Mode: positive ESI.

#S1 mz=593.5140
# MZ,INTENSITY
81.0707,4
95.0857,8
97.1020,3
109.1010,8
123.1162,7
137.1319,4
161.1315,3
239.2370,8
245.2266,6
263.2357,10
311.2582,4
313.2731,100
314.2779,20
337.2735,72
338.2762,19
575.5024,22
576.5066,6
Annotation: Tentative composition C37H69O5+. RT 610 s.
Peaks: 95.0857 C7H11+ | 109.1010 C8H13+ | 123.1162 C9H15+ | 239.2370 C16H31O+ | 245.2266 C18H29+ | 311.2582 C19H35O3+ | 313.2731 C19H37O3+ | 337.2735 C21H37O3+ | 575.5024 C37H67O4+

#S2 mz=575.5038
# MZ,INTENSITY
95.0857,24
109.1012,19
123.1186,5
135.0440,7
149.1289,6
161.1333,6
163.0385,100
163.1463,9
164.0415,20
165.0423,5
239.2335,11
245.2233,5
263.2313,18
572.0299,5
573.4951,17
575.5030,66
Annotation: Tentative composition C37H67O4+. RT 611 s.
Peaks: 95.0857 C7H11+ | 109.1012 C8H13+ | 135.0440 C8H7O2+ | 161.1333 C12H17+ | 163.0385 C9H7O3+ | 575.5030 C37H67O4+ precursor

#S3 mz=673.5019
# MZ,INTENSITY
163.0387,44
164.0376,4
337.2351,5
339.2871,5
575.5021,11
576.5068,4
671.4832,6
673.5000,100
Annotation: Tentative composition C39H70NaO7+. This ion alone may not settle the call. RT 624 s.
Peaks: 163.0387 C9H7O3+ | 337.2351 C18H34NaO4+ | 339.2871 C19H40NaO3+ | 673.5000 C39H70NaO7+ precursor

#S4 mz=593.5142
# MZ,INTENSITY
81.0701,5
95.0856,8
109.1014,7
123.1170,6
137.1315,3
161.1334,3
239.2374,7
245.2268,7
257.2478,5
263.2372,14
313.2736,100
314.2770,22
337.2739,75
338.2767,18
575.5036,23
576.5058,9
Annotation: Tentative composition C37H69O5+. RT 635 s.
Peaks: 81.0701 C6H9+ | 95.0856 C7H11+ | 109.1014 C8H13+ | 123.1170 C9H15+ | 239.2374 C16H31O+ | 245.2268 C18H29+ | 257.2478 C16H33O2+ | 263.2372 C18H31O+ | 313.2736 C19H37O3+ | 337.2739 C21H37O3+ | 575.5036 C37H67O4+

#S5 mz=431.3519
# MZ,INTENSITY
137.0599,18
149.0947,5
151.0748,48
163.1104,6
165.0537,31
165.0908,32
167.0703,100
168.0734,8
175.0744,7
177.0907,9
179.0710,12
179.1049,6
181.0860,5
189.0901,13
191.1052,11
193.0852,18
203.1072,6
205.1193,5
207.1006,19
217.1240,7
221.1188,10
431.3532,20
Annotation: C28H47O3+; most likely C28H46O3 as [M+H]+. No structure assigned. RT 636 s.
Possible structures for C28H46O3 [M+H]+ (probability): CC1=C(C)C2=C(CCC(C)(CCCC(C)CCCC(C)CCCC(C)C)O2)C(=O)C1=O (0.11) | CC(=CCC1=C(O)C(C)=C(C)C(=O)C1=O)CCCC(C)CCCC(C)CCCC(C)C (0.06) | Cc1c(O)cc2c(c1C)OC(C)(CCCC(C)CCCC(C)CCCC(C)C)CC2=O (0.05) | Cc1c(O)cc2c(c1C=O)OC(C)(CCCC(C)CCCC(C)CCCC(C)C)CC2 (0.03) | other (0.75)
Peaks: 137.0599 C8H9O2+ | 151.0748 C9H11O2+ | 165.0537 C9H9O3+ | 165.0908 C10H13O2+ | 167.0703 C9H11O3+ | 177.0907 C11H13O2+ | 179.0710 C10H11O3+ | 181.0860 C10H13O3+ | 193.0852 C11H13O3+ | 203.1072 C13H15O2+ | 431.3532 C28H47O3+ precursor

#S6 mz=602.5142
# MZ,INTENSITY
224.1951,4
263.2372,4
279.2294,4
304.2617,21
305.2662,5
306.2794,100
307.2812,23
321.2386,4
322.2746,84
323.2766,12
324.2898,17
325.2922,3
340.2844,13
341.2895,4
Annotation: Tentatively the lipid Cer 36:2;O3 (C36H69NO4, [M+Na]+). This ion alone may not settle the call. RT 637 s.
Peaks: 279.2294 C16H32NaO2+ | 304.2617 C18H35NNaO+ | 306.2794 C20H36NO+ | 322.2746 C20H36NO2+ | 324.2898 C20H38NO2+ | 340.2844 C20H38NO3+

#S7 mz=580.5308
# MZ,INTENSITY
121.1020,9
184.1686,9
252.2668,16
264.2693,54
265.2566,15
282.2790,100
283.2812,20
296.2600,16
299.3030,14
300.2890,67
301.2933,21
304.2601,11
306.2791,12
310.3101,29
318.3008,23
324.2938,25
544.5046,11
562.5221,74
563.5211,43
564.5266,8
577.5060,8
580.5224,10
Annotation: C36H70NO4+; most likely C36H69NO4 as [M+H]+. No structure assigned. RT 637 s.
Peaks: 121.1020 C9H13+ | 264.2693 C18H34N+ | 282.2790 C18H36NO+ | 296.2600 C18H34NO2+ | 300.2890 C18H38NO2+ | 306.2791 C20H36NO+ | 310.3101 C20H40NO+ | 318.3008 C18H40NO3+ | 562.5221 C36H68NO3+

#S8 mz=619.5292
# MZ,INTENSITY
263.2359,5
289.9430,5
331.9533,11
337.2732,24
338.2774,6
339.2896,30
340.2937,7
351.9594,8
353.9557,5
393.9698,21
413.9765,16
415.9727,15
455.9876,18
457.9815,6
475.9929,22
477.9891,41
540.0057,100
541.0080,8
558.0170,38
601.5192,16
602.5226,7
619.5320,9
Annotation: Tentative composition C39H71O5+. Some main peaks are unassigned, so the spectrum may be mixed. RT 638 s.

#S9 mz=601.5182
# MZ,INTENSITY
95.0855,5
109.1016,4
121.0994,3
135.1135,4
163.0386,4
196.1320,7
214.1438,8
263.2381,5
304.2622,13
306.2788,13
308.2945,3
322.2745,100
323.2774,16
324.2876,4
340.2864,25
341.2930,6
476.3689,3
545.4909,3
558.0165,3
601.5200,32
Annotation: Tentative composition C39H69O4+. This scan alone may not settle the call. Some main peaks are unassigned, so the spectrum may be mixed. RT 639 s.

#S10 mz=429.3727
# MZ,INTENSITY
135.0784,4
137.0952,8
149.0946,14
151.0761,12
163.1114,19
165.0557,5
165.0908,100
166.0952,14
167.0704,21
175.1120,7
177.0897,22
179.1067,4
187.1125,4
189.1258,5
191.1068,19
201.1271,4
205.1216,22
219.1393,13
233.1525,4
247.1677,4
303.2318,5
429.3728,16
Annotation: Tentative composition C29H49O2+. RT 640 s.
Possible structures (probability): Cc1c(C)c2c(c(C)c1O)C=CC(C)(CCCC(C)CCCC(C)CCCC(C)C)O2 as [M+H]+ (0.30) | Tocopherylquinone, CC1=C(C)C(=O)C(CCC(C)(O)CCCC(C)CCCC(C)CCCC(C)C)=C(C)C1=O as [M+H-H2O]+ (0.07) | other (0.63)
Peaks: 137.0952 C9H13O+ | 151.0761 C9H11O2+ | 163.1114 C11H15O+ | 165.0908 C10H13O2+ | 175.1120 C12H15O+ | 179.1067 C11H15O2+ | 187.1125 C13H15O+ | 191.1068 C12H15O2+ | 201.1271 C14H17O+ | 205.1216 C13H17O2+ | 303.2318 C20H31O2+ | 429.3728 C29H49O2+ precursor

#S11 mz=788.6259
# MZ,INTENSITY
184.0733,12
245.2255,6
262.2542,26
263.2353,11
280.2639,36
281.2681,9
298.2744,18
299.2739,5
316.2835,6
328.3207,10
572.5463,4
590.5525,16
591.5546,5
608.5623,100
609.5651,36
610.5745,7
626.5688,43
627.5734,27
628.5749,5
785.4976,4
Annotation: Tentatively the lipid HexCer 38:1;O4 (C44H85NO10, [M+H]+). RT 644 s.
Peaks: 184.0733 C9H12O4+• | 245.2255 C18H29+ | 262.2542 C18H32N+ | 280.2639 C18H34NO+ | 298.2744 C18H36NO2+ | 299.2739 C22H35+ | 316.2835 C18H38NO3+ | 328.3207 C20H42NO2+ | 590.5525 C38H72NO3+ | 608.5623 C38H74NO4+ | 610.5745 C38H76NO4+ | 627.5734 C42H75O3+

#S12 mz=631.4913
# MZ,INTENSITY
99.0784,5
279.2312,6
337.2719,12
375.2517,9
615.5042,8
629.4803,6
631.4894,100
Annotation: Tentative composition C37H68NaO6+. RT 645 s.
Peaks: 279.2312 C18H31O2+ | 337.2719 C19H38NaO3+ | 375.2517 C21H36NaO4+ | 631.4894 C37H68NaO6+ precursor

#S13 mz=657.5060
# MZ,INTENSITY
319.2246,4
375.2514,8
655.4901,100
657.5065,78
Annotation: Ion formula C39H70NaO6+; adduct and structure open. RT 646 s.

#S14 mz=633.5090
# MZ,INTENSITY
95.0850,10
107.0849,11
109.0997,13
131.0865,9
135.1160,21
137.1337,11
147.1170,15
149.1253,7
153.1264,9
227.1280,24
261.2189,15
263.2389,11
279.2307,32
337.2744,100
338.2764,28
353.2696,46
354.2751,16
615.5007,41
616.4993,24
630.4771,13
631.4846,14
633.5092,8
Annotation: C39H69O6+; most likely C39H68O6 as [M+H]+. No structure assigned. Likely class: Glycerolipids. RT 649 s.
Peaks: 95.0850 C7H11+ | 107.0849 C8H11+ | 131.0865 C10H11+ | 135.1160 C10H15+ | 147.1170 C11H15+ | 227.1280 C12H19O4+ | 279.2307 C18H31O2+ | 337.2744 C21H37O3+ | 353.2696 C21H37O4+ | 615.5007 C39H67O5+ | 633.5092 C39H69O6+ precursor

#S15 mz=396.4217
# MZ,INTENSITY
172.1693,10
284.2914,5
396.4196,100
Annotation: Ion formula C26H54NO+; adduct and structure open. This scan alone may not settle the call. RT 650 s.
Possible structures for C26H53NO [M+H]+ (probability): N-octadecyloctanamide, CCCCCCCCCCCCCCCCCCNC(=O)CCCCCCC (0.18) | 2,3-dimethyl-N-octadecylhexanamide, CCCCCCCCCCCCCCCCCCNC(=O)C(C)C(C)CCC (0.08) | other (0.74)
Peaks: 172.1693 C10H22NO+ | 396.4196 C26H54NO+ precursor

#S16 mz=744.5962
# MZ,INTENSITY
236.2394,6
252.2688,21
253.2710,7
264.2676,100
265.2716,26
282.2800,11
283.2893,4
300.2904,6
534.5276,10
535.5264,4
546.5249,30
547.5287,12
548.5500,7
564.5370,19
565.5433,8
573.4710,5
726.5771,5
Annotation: Tentatively the lipid HexCer 36:1;O3 (C42H81NO9, [M+H]+). RT 651 s.
Peaks: 252.2688 C17H34N+ | 264.2676 C18H34N+ | 282.2800 C18H36NO+ | 300.2904 C18H38NO2+ | 546.5249 C36H68NO2+ | 564.5370 C36H70NO3+ | 573.4710 C33H65O7+

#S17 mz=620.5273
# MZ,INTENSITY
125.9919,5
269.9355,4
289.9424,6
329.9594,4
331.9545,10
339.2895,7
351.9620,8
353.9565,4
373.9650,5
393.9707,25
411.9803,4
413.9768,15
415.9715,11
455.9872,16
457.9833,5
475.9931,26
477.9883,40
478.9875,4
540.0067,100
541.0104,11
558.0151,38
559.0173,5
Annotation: Tentative composition C38H70NO5+. Some main peaks are unassigned, so the spectrum may be mixed. RT 652 s.

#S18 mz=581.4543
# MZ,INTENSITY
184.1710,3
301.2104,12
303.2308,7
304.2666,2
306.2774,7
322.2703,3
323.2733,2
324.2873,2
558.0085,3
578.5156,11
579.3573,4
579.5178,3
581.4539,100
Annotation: Tentative composition C36H62NaO4+. This ion alone may not settle the call. RT 658 s.

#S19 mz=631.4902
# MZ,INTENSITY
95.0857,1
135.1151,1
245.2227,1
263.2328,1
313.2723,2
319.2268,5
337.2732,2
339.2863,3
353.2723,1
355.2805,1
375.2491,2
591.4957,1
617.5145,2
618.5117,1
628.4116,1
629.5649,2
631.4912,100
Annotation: C37H68NaO6+; most likely C37H68O6 as [M+Na]+. No structure assigned. Likely class: Glycerolipids. RT 668 s.
Peaks: 95.0857 C7H11+ | 313.2723 C19H37O3+ | 319.2268 C20H31O3+ | 339.2863 C19H40NaO3+ | 355.2805 C19H40NaO4+ | 375.2491 C21H36NaO4+ | 631.4912 C37H68NaO6+ precursor

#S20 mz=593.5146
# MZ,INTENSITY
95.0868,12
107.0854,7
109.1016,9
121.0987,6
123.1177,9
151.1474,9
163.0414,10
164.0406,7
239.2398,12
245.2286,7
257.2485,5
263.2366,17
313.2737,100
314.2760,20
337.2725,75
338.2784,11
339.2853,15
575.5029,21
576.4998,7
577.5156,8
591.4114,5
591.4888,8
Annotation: C37H69O5+; most likely C37H68O5 as [M+H]+. No structure assigned. Likely class: Glycerolipids. This scan alone may not settle the call. RT 670 s.
Peaks: 107.0854 C8H11+ | 109.1016 C8H13+ | 123.1177 C9H15+ | 151.1474 C11H19+ | 257.2485 C16H33O2+ | 263.2366 C18H31O+ | 313.2737 C19H37O3+ | 337.2725 C21H37O3+ | 575.5029 C37H67O4+

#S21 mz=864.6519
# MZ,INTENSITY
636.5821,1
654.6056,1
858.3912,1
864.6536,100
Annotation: Tentatively the lipid HexCer 42:2;O4 (C48H91NO10, [M+Na]+). This ion alone may not settle the call. RT 678 s.
Peaks: 636.5821 C42H77NaO2+• | 654.6056 C40H80NO5+ | 864.6536 C48H91NNaO10+ precursor

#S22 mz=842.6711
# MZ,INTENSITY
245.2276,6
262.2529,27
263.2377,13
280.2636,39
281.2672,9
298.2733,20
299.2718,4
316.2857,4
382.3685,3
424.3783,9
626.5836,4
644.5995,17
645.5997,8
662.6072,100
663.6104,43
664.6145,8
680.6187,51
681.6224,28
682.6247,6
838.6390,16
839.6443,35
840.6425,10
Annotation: Tentatively the lipid HexCer 42:2;O4 (C48H91NO10, [M+H]+). RT 679 s.
Peaks: 245.2276 C18H29+ | 262.2529 C18H32N+ | 263.2377 C18H31O+ | 280.2636 C18H34NO+ | 298.2733 C18H36NO2+ | 316.2857 C18H38NO3+ | 424.3783 C26H50NO3+ | 644.5995 C42H78NO3+ | 645.5997 C46H77O+ | 662.6072 C42H80NO4+ | 680.6187 C42H82NO5+

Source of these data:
Source given for the study: food metagenome
MS platform: maXis
This injection: material: Oats_raw; setting: solid material, frozen; extract: ethanol-water (19:1); method: C18 reverse phase UHPLC, ESI positive, Bruker maXis impact HD; food category: food_source_plant
Title: GFOP - Food - Beverage - Data set 1
Repository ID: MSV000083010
